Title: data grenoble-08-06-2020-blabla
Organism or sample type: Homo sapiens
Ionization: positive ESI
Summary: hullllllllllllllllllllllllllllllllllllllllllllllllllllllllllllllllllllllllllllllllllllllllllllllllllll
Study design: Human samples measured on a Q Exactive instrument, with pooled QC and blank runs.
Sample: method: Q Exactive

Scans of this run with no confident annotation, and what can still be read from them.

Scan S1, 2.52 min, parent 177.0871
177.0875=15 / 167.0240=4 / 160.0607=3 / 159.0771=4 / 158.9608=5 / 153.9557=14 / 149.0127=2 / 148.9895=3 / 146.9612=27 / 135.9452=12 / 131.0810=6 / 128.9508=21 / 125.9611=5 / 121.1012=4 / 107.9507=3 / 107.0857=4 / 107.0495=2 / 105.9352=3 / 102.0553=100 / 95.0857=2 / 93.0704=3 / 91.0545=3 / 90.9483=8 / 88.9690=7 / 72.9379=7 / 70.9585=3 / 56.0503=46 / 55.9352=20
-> [M+H]+ of C6H12N2O4, probably Ethylenediaminediacetic acid, O=C(O)CNCCNCC(=O)O. Class: Carboxylic acids and derivatives.
Assigned peaks: 56.0503 C3H6N+; 102.0553 C4H8NO2+ loss of C2H5NO2; 131.0810 C5H11N2O2+ loss of CH2O2; 177.0875 C6H13N2O4+ (precursor)
Chance of each structure for C6H12N2O4 [M+H]+: Ethylenediaminediacetic acid, O=C(O)CNCCNCC(=O)O 70%; 2-amino-4-(2-aminoacetyl)oxybutanoic acid, NCC(=O)OCCC(N)C(=O)O 5%; not listed 25%

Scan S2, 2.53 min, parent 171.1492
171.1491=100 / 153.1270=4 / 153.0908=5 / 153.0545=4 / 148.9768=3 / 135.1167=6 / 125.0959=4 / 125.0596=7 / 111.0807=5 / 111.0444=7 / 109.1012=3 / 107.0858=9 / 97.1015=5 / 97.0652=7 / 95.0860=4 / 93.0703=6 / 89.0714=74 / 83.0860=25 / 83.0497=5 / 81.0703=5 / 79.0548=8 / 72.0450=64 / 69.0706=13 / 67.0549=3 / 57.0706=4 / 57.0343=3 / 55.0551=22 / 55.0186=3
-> Tentatively 3-Cyclohexyl-1,1-dimethylurea, CN(C)C(=O)NC1CCCCC1 (C9H18N2O, [M+H]+). This scan alone may not settle the call.
Assigned peaks: 55.0186 C3H3O+; 55.0551 C4H7+; 57.0343 C3H5O+; 57.0706 C4H9+; 67.0549 C5H7+; 69.0706 C5H9+; 72.0450 C3H6NO+ loss of C6H13N; 79.0548 C6H7+ loss of C3H12N2O; 81.0703 C6H9+ loss of C3H10N2O; 83.0497 C5H7O+ loss of C4H12N2; 83.0860 C6H11+ loss of C3H8N2O; 89.0714 C3H9N2O+ loss of C6H10; 93.0703 C7H9+ loss of C2H10N2O; 95.0860 C7H11+ loss of C2H8N2O; 97.0652 C6H9O+ loss of C3H10N2; 97.1015 C7H13+ loss of C2H6N2O; 107.0858 C8H11+ loss of CH8N2O; 109.1012 C8H13+ loss of CH6N2O; 111.0807 C7H11O+ loss of C2H8N2; 125.0959 C8H13O+ loss of CH6N2; 171.1491 C9H19N2O+ (precursor)
Chance of each structure for C9H18N2O [M+H]+: 3-Cyclohexyl-1,1-dimethylurea, CN(C)C(=O)NC1CCCCC1 51%; not listed 49%

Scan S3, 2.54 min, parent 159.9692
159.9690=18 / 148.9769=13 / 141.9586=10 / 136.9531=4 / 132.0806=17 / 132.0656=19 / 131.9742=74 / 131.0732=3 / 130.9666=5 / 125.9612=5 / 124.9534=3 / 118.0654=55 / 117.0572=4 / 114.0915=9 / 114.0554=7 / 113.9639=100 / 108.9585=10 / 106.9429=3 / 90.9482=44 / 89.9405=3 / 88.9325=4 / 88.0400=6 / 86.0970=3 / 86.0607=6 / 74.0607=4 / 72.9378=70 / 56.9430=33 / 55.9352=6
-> Likely inorganic or metal-containing ion.

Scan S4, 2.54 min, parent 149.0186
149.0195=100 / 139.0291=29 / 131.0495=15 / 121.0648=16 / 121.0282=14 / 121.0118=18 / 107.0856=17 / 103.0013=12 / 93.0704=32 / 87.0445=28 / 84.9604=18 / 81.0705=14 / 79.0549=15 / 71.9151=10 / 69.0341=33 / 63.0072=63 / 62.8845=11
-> No annotation.

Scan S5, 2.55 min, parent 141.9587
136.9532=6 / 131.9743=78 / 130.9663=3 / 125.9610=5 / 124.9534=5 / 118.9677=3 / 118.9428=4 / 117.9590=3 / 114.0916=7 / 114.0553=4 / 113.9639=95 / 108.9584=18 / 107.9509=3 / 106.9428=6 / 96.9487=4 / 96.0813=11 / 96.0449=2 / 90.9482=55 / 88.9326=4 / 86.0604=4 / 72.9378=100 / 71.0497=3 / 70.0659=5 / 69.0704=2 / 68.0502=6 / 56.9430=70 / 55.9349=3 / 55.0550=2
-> Likely inorganic or metal-containing ion.

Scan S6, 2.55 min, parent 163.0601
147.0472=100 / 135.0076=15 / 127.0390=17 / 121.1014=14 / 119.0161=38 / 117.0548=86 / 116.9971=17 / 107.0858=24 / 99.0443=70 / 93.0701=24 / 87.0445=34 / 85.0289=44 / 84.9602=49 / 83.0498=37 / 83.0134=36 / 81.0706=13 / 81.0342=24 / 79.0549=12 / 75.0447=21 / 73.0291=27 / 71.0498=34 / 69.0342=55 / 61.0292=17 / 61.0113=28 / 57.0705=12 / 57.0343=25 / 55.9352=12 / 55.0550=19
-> Composition C6H11O5+; not identified further.
Assigned peaks: 55.0550 C4H7+; 57.0343 C3H5O+; 57.0705 C4H9+; 61.0292 C2H5O2+; 69.0342 C4H5O+ loss of C2H6O4; 71.0498 C4H7O+ loss of C2H4O4; 73.0291 C3H5O2+ loss of C3H6O3; 75.0447 C3H7O2+ loss of C3H4O3; 81.0342 C5H5O+ loss of CH6O4; 83.0134 C4H3O2+ loss of C2H8O3; 83.0498 C5H7O+ loss of CH4O4; 85.0289 C4H5O2+ loss of C2H6O3; 87.0445 C4H7O2+ loss of C2H4O3; 99.0443 C5H7O2+ loss of CH2O2 + H2O; 117.0548 C5H9O3+ loss of CH2O2; 127.0390 C6H7O3+ loss of 2 H2O

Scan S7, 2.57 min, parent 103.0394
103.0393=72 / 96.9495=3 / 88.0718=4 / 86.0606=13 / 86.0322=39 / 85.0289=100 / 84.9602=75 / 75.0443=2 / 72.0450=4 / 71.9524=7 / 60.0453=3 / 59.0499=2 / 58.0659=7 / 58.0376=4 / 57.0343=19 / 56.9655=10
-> Best ion formula, uncertain: C4H7O3+.

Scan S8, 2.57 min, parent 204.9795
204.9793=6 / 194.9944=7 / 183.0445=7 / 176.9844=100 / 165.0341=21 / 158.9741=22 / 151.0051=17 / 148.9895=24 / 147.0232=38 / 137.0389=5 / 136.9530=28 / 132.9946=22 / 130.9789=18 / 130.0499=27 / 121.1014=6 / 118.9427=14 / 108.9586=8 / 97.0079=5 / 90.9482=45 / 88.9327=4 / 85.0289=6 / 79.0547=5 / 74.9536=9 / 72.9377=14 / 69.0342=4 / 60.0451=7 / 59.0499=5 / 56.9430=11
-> Probably not a sample metabolite as such: iron adduct ion, FeC5H9O5+.

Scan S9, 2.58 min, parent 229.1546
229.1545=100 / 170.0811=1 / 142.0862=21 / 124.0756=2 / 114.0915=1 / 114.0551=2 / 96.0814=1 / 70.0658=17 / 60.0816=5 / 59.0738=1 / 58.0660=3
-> [M]+ of C11H21N2O3, probably Tmap, CC(C(=O)N1CCCC1C(=O)[O-])[N+](C)(C)C. Class: Carboxylic acids and derivatives.
Assigned peaks: 58.0660 C3H8N+; 60.0816 C3H10N+ protonated trimethylamine; 70.0658 C4H8N+ pyrrolinium (proline/pyrrolidine immonium); 114.0551 C5H8NO2+; 124.0756 C7H10NO+; 142.0862 C7H12NO2+ loss of C4H9NO; 170.0811 C8H12NO3+ loss of C3H9N; 229.1545 C11H21N2O3+ (precursor)
Chance of each structure for C11H20N2O3 [M]+: Tmap, CC(C(=O)N1CCCC1C(=O)[O-])[N+](C)(C)C 71%; not listed 29%

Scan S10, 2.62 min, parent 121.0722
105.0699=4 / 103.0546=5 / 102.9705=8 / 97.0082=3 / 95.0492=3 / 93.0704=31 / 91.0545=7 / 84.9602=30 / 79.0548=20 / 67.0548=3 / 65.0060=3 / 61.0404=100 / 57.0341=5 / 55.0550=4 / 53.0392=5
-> Possibly a dimer of the ion at 61.0404.

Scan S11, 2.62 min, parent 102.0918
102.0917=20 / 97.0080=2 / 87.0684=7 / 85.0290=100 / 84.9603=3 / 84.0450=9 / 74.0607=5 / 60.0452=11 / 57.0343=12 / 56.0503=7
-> Best ion formula, uncertain: C5H12NO+. Some main peaks are unassigned, so the spectrum may be mixed.

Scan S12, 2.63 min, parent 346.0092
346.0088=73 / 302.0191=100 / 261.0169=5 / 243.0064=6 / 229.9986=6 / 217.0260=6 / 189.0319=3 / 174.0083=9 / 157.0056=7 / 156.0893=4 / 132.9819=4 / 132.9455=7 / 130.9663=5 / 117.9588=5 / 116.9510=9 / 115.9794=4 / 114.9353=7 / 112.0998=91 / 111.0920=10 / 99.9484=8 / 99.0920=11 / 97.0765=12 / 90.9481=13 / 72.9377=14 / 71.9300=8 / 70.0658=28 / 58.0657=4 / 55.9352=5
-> Probably not a sample metabolite as such: iron adduct ion, FeC10H14N2O8+.

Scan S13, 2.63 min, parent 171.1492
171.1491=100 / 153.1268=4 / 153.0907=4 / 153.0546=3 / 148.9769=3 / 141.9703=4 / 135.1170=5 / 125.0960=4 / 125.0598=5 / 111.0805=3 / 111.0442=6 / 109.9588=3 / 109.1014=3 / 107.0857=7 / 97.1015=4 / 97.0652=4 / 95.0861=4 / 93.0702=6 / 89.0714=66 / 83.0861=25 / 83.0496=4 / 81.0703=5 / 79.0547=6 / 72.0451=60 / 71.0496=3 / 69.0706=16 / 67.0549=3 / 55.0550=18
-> Tentatively 3-Cyclohexyl-1,1-dimethylurea, CN(C)C(=O)NC1CCCCC1 (C9H18N2O, [M+H]+).
Assigned peaks: 55.0550 C4H7+; 67.0549 C5H7+; 69.0706 C5H9+; 71.0496 C4H7O+; 72.0451 C3H6NO+ loss of C6H13N; 79.0547 C6H7+ loss of C3H12N2O; 81.0703 C6H9+ loss of C3H10N2O; 83.0496 C5H7O+ loss of C4H12N2; 83.0861 C6H11+ loss of C3H8N2O; 89.0714 C3H9N2O+ loss of C6H10; 93.0702 C7H9+ loss of C2H10N2O; 95.0861 C7H11+ loss of C2H8N2O; 97.0652 C6H9O+ loss of C3H10N2; 97.1015 C7H13+ loss of C2H6N2O; 107.0857 C8H11+ loss of CH8N2O; 111.0805 C7H11O+ loss of C2H8N2; 125.0960 C8H13O+ loss of CH6N2; 171.1491 C9H19N2O+ (precursor)
Chance of each structure for C9H18N2O [M+H]+: 3-Cyclohexyl-1,1-dimethylurea, CN(C)C(=O)NC1CCCCC1 60%; not listed 40%

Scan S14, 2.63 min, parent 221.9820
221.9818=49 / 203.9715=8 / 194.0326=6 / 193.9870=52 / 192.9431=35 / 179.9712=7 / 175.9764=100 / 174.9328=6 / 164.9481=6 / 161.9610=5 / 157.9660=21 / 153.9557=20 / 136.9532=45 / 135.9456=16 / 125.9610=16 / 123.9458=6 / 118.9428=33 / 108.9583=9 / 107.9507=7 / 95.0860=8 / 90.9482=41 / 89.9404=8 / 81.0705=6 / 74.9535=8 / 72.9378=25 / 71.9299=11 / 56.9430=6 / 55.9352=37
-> Likely inorganic or metal-containing ion.

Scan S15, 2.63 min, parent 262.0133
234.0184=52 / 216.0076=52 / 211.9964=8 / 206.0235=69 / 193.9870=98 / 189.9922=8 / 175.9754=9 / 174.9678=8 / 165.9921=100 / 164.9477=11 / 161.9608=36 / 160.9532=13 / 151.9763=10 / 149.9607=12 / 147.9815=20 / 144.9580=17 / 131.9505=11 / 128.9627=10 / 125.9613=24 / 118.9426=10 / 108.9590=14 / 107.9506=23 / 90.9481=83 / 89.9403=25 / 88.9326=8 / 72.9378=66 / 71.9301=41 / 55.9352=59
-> Likely inorganic or metal-containing ion.

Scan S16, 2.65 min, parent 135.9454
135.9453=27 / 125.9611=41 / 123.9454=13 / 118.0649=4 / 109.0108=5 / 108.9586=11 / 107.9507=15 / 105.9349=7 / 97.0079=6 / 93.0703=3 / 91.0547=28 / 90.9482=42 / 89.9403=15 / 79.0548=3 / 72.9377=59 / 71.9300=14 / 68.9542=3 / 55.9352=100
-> Likely inorganic or metal-containing ion.

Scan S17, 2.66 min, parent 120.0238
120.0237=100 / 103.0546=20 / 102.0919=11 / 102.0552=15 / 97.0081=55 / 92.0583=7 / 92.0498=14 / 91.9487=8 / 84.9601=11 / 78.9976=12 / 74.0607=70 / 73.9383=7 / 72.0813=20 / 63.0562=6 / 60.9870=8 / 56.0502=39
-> Not annotated.

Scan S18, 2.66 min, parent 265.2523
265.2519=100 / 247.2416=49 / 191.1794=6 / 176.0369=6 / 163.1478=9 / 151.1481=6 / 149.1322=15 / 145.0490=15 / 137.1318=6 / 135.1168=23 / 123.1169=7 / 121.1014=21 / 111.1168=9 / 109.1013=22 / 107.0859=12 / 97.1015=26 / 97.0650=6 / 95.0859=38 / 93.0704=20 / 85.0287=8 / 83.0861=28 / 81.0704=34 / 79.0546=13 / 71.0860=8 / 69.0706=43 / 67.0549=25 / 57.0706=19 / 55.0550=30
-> Composition C18H33O+; not identified further. Class: Fatty Acyls.
Assigned peaks: 55.0550 C4H7+; 57.0706 C4H9+; 67.0549 C5H7+; 69.0706 C5H9+; 71.0860 C5H11+; 79.0546 C6H7+; 81.0704 C6H9+; 83.0861 C6H11+; 93.0704 C7H9+; 95.0859 C7H11+; 97.0650 C6H9O+; 97.1015 C7H13+; 107.0859 C8H11+; 109.1013 C8H13+; 111.1168 C8H15+; 121.1014 C9H13+; 123.1169 C9H15+; 135.1168 C10H15+; 149.1322 C11H17+; 151.1481 C11H19+; 163.1478 C12H19+; 191.1794 C14H23+ loss of C4H10O; 265.2519 C18H33O+ (precursor)

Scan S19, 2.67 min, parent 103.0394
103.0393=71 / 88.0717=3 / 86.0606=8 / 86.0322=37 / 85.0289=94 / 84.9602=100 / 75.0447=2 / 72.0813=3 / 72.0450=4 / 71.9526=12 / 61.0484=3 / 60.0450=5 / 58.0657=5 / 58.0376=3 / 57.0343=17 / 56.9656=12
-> Best ion formula, uncertain: C4H7O3+.
